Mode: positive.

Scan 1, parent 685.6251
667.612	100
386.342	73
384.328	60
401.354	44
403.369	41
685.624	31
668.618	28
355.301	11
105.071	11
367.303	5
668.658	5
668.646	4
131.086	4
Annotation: Likely formula C44H80N2O3 ([M+H]+, ion C44H81N2O3+). Observed at 627 s.
Assigned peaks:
  105.071 = C8H9+
  131.086 = C10H11+
  355.301 = C25H39O+
  384.328 = C26H42NO+
  386.342 = C26H44NO+
  401.354 = C26H45N2O+
  403.369 = C26H47N2O+
  667.612 = C44H79N2O2+ (loss of H2O)
  685.624 = C44H81N2O3+ (precursor)
Possible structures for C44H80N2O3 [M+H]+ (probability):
  CCCCCCCCCCCCCCCCCC(=O)NCc1cccc(CNC(=O)CCCCCCCCCCC(O)CCCCCC)c1, p=16%
  CCCCCCCCCCCCCCCCCC(=O)NCc1cccc(CNC(=O)CCCCCCCCCCCCCCCCCO)c1 (in silico), p=3%
  not listed, p=81%

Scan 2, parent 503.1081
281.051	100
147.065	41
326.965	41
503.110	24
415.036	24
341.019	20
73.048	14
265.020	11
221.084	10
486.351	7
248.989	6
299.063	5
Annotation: Likely siloxane background ion. Observed at 628 s.

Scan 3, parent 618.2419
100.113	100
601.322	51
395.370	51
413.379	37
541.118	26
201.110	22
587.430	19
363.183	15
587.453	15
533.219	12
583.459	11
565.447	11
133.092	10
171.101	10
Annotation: Low-mass fragments fit 100.113 C6H14N+. No confident formula. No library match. Observed at 629 s.

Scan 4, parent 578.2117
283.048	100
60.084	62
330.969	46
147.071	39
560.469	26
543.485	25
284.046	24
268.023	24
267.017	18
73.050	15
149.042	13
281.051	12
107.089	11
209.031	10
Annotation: Likely siloxane background ion. A better scan would help confirm this. Observed at 629 s.

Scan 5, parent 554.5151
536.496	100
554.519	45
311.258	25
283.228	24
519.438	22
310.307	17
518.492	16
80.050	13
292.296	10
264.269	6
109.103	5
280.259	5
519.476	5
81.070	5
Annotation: Likely formula C34H67NO4 ([M+H]+, ion C34H68NO4+). Observed at 632 s.

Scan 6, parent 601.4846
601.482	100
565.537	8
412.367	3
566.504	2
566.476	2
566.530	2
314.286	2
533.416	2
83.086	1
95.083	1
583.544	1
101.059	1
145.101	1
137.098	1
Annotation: Ion formula probably C36H66NaO5+. Another ion of the same compound would help confirm this. Observed at 632 s.

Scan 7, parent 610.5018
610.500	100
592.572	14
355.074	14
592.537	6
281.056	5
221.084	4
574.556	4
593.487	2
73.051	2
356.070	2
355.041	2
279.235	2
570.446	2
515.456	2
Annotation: Ion formula probably C34H69NNaO6+. Another ion of the same compound would help confirm this. Observed at 633 s.

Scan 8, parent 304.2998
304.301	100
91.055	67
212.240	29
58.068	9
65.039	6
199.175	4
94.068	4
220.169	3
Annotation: Ion formula probably C21H38N+. A better scan would help confirm this. Observed at 635 s.
Assigned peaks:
  65.039 = C5H5+
  91.055 = C7H7+
  304.301 = C21H38N+ (precursor)

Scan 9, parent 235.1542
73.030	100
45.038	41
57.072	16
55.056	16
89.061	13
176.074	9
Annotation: The ion is C11H23O5+. Another ion of the same compound would help confirm this. Much of the strong signal is not assigned to this ion. Observed at 636 s.

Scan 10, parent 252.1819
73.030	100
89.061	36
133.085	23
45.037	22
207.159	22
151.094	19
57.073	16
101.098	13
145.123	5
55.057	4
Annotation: [M+NH4]+ of C11H22O5; best candidate, uncertain: 2-[2-(2-butoxyethoxy)ethoxy]ethyl formate, CCCCOCCOCCOCCOC=O. Observed at 637 s.
Assigned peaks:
  73.030 = C3H5O2+
  89.061 = C4H9O2+
  133.085 = C6H13O3+
  145.123 = C8H17O2+
  207.159 = C10H23O4+ (loss of CH3NO)
Possible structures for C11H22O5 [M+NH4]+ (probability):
  2-[2-(2-butoxyethoxy)ethoxy]ethyl formate, CCCCOCCOCCOCCOC=O, p=53%
  not listed, p=47%

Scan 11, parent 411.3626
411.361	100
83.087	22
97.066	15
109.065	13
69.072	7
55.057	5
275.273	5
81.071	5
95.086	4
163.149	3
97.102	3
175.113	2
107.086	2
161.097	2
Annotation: [M+H]+ of C29H46O; best candidate, uncertain: Stigmasta-4,22-dien-3-one, CCC(C=CC(C)C1CCC2C3CCC4=CC(=O)CCC4(C)C3CCC12C)C(C)C. Observed at 638 s.
Assigned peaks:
  83.087 = C6H11+
  95.086 = C7H11+
  97.066 = C6H9O+
  97.102 = C7H13+
  107.086 = C8H11+
  109.065 = C7H9O+
  161.097 = C11H13O+
  163.149 = C12H19+
  175.113 = C12H15O+
  275.273 = C20H35+
  411.361 = C29H47O+ (precursor)
Possible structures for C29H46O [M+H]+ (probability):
  Stigmasta-4,22-dien-3-one, CCC(C=CC(C)C1CCC2C3CCC4=CC(=O)CCC4(C)C3CCC12C)C(C)C, p=55%
  not listed, p=45%

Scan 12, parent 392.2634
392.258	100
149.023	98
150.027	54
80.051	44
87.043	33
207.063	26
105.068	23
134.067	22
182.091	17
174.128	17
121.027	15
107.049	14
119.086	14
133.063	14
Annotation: Low-mass fragments fit 119.086 C9H11+, 87.043 C4H7O2+, 80.051 C5H6N+. No confident formula. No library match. Observed at 639 s.

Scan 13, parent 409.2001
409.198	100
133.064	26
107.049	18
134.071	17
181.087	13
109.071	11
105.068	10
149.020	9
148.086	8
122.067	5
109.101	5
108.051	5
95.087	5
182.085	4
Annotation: Ion formula probably C23H30NaO5+. Another ion of the same compound would help confirm this. Observed at 639 s.
Assigned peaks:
  107.049 = C7H7O+
  109.101 = C8H13+
  133.064 = C9H9O+
  149.020 = C6H6NaO3+
  181.087 = C10H13O3+
  409.198 = C23H30NaO5+ (precursor)

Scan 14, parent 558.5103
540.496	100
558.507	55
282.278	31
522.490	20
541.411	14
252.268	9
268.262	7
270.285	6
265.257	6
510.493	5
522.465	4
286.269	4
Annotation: Tentatively the lipid Cer 33:0;O4 (C33H67NO5, [M+H]+). Observed at 639 s.
Assigned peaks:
  252.268 = C17H34N+
  268.262 = C17H34NO+
  282.278 = C18H36NO+
  522.490 = C33H64NO3+ (loss of 2 H2O)
  540.496 = C33H66NO4+ (loss of H2O)
  558.507 = C33H68NO5+ (precursor)

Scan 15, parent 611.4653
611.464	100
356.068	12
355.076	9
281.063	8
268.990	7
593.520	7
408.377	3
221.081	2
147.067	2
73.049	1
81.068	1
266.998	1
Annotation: The ion is C37H64NaO5+. Another ion of the same compound would help confirm this. Observed at 639 s.

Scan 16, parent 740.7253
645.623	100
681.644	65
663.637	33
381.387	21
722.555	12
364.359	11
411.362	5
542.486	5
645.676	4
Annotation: Candidate ion formulas, none certain: C50H94NO2+ (37% of fragment height). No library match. Observed at 640 s.

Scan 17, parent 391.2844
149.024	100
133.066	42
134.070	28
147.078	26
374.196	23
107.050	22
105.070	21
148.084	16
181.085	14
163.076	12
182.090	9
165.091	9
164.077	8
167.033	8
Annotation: Likely formula C24H38O4 ([M+H]+, ion C24H39O4+). Class: Benzene and substituted derivatives. Observed at 641 s.
Assigned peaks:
  105.070 = C8H9+
  107.050 = C7H7O+
  133.066 = C9H9O+
  149.024 = C8H5O3+
  163.076 = C10H11O2+
  165.091 = C10H13O2+
  167.033 = C8H7O4+
  181.085 = C10H13O3+
Possible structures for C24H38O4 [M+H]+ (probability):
  bis(4-ethylhexyl) benzene-1,2-dicarboxylate, CCC(CC)CCCOC(=O)c1ccccc1C(=O)OCCCC(CC)CC, p=8%
  CCCCCCCCOC(=O)c1ccccc1C(=O)OC(C)CCCC(C)C, p=5%
  bis(4-methylheptyl) benzene-1,2-dicarboxylate, CCCC(C)CCCOC(=O)c1ccccc1C(=O)OCCCC(C)CCC, p=4%
  Diisooctyl phthalate, CC(C)CCCCCOC(=O)c1ccccc1C(=O)OCCCCCC(C)C, p=3%
  not listed, p=80%

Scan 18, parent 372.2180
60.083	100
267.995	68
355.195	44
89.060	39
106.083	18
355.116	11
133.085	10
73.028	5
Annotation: The ion is C22H30NO4+. Another ion of the same compound would help confirm this. Observed at 644 s.

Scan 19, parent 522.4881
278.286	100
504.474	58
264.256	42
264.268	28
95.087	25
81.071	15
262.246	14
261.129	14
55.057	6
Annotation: Ion formula probably C33H64NO3+. A better scan would help confirm this. Observed at 646 s.

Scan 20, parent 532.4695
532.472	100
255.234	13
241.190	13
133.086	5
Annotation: Probably Cer 32:1;O2, C32H63NO3, as [M+Na]+. Another ion of the same compound would help confirm this. Observed at 647 s.
Assigned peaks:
  255.234 = C16H31O2+
  532.472 = C32H63NNaO3+ (precursor)

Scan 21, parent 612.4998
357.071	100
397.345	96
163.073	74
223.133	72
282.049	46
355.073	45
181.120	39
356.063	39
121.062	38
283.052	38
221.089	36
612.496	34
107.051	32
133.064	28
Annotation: Low-mass fragments fit 107.051 C7H7O+. No confident formula. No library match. Observed at 648 s.

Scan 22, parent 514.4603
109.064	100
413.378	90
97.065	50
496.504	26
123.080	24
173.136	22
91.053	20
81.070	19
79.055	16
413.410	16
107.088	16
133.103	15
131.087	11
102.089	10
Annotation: Candidate ion formulas, none certain: C34H60NO2+ (63% of fragment height). If right, neutral C34H59NO2, [M+H]+. Assuming C34H60NO2+: assigned ions: 413.378 C29H49O+, 131.087 C10H11+, 123.080 C8H11O+, 109.064 C7H9O+, 97.065 C6H9O+, 91.053 C7H7+, 81.070 C6H9+, 79.055 C6H7+. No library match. Observed at 649 s.

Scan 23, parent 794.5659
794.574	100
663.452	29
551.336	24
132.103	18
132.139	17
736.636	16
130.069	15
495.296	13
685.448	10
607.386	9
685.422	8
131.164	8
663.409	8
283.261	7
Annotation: Low-mass fragments fit 132.139 C7H18NO+, 132.103 C6H14NO2+. No confident formula. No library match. Observed at 654 s.

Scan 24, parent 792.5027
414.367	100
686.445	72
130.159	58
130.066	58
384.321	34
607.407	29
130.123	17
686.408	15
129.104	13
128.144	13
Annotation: Low-mass fragments fit 130.159 C8H20N+, 130.123 C7H16NO+, 130.066 C9H8N+, 128.144 C8H18N+. No confident formula. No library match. Observed at 654 s.

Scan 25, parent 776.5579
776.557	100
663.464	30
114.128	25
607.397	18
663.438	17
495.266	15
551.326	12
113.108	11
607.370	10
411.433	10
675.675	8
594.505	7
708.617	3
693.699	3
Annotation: Low-mass fragments fit 114.128 C7H16N+, 113.108 C6H13N2+. No confident formula. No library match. Observed at 656 s.

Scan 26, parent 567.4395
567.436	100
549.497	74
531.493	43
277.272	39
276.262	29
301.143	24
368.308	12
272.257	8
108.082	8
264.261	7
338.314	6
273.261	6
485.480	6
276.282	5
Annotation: No confident formula. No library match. Observed at 656 s.

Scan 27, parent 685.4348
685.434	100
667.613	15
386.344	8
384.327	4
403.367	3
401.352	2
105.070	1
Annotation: Ion formula probably C42H63NaO4P+. Another ion of the same compound would help confirm this. Observed at 656 s.

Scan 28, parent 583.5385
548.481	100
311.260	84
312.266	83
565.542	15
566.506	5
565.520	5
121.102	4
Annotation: Ion formula probably C35H71N2O4+. Another ion of the same compound would help confirm this. Observed at 658 s.
Assigned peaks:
  121.102 = C9H13+
  311.260 = C19H35O3+

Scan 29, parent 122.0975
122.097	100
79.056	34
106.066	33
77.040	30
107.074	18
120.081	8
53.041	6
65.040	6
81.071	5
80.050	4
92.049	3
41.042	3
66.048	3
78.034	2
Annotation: Likely formula C8H11N ([M+H]+, ion C8H12N+). Observed at 660 s.
Assigned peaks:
  77.040 = C6H5+ (loss of C2H7N)
  78.034 = C5H4N+ (loss of C3H8)
  80.050 = C5H6N+ (loss of C3H6)
  81.071 = C6H9+ (loss of C2H3N)
  92.049 = C6H6N+ (loss of C2H6)
  106.066 = C7H8N+ (loss of CH4)
  107.074 = C7H9N+•
  122.097 = C8H12N+ (precursor)
Possible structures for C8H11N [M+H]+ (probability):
  2,4,6-Trimethylpyridine, Cc1cc(C)nc(C)c1, p=28%
  2,3,6-trimethylpyridine, Cc1ccc(C)c(C)n1, p=6%
  2,3,5-Trimethylpyridine, Cc1cnc(C)c(C)c1, p=4%
  not listed, p=62%

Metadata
MS platform: TripleTOF 5600
Sample: run type: pooled QC; method: positive mode, TripleTOF 5600
Data set: Nitrogen deposition soil samples
